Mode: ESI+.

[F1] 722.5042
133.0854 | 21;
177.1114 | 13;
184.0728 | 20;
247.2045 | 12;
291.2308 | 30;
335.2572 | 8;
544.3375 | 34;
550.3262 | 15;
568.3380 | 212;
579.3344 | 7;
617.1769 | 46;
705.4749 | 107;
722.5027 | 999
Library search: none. Tentative formulas, best first: C41H73NO7P+ (score 0.26, explains 87%). Precursor loses NH3 to 705.4749. RT 75 s.

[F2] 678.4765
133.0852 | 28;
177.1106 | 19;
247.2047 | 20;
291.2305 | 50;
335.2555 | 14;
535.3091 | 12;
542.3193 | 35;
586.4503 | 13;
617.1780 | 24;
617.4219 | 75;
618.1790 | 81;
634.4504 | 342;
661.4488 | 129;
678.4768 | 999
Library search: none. Tentative formulas, best first: C35H68NO11+ (score 0.50, explains 73%). Precursor loses NH3 to 661.4488. RT 77 s.

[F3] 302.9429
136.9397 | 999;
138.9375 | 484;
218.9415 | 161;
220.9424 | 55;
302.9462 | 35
Likely inorganic or metal-containing ion. Confidence 0.80. RT 27 s.

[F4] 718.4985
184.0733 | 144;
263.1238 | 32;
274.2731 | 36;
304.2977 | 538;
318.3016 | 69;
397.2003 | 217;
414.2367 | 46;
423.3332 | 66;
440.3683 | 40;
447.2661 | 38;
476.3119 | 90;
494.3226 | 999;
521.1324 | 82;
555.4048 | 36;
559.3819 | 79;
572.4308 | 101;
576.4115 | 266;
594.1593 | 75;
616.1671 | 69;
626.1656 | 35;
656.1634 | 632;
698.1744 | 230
Tentative composition C38H73NO9P+. Confidence 0.56. RT 70 s.
Fragment ions: 494.3226: C24H49NO7P+; 476.3119: C24H47NO6P+; 318.3016: C18H40NO3+; 304.2977: C21H38N+; 184.0733: C5H15NO4P+

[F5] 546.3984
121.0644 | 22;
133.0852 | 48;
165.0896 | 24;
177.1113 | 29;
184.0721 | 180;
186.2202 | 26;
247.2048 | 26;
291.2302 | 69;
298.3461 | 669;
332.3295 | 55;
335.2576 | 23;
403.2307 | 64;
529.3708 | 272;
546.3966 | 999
Tentative composition C29H56NO8+. The call may need more than this one scan. Confidence 0.52. RT 89 s.
Fragment ions: 546.3966: precursor; 529.3708: C29H53O8+ loss of NH3; 403.2307: C20H35O8+; 332.3295: C23H42N+; 298.3461: C20H44N+; 291.2302: C19H31O2+; 184.0721: C9H12O4+•

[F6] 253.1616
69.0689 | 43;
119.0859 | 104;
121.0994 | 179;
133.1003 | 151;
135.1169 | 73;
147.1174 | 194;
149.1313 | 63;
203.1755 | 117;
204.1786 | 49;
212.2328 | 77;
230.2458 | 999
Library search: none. Formula: undetermined. Small ions: 147.1174 C11H15+, 135.1169 C10H15+, 133.1003 C10H13+, 119.0859 C9H11+. RT 58 s.

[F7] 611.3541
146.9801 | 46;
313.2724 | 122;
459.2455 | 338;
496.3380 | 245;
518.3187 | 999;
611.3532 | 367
Tentative composition C31H56KO9+. This ion alone may not settle the call. Confidence 0.70. RT 88 s.
Fragment ions: 611.3532: precursor; 496.3380: C28H48O7+•; 313.2724: C19H37O3+

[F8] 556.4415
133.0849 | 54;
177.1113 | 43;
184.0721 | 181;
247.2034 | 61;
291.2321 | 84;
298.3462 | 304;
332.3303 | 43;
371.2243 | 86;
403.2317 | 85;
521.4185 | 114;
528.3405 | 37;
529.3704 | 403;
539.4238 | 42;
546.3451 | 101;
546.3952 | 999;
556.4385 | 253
Tentative composition C28H62NO9+. This scan alone may not settle the call. Much of the strong signal is not assigned to this ion. RT 89 s.

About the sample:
Organism or sample type: Homo sapiens
Material: plasma
Dataset: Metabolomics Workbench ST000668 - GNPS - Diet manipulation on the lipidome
Keywords: Metabolomics Workbench, ST000668, MS analysis
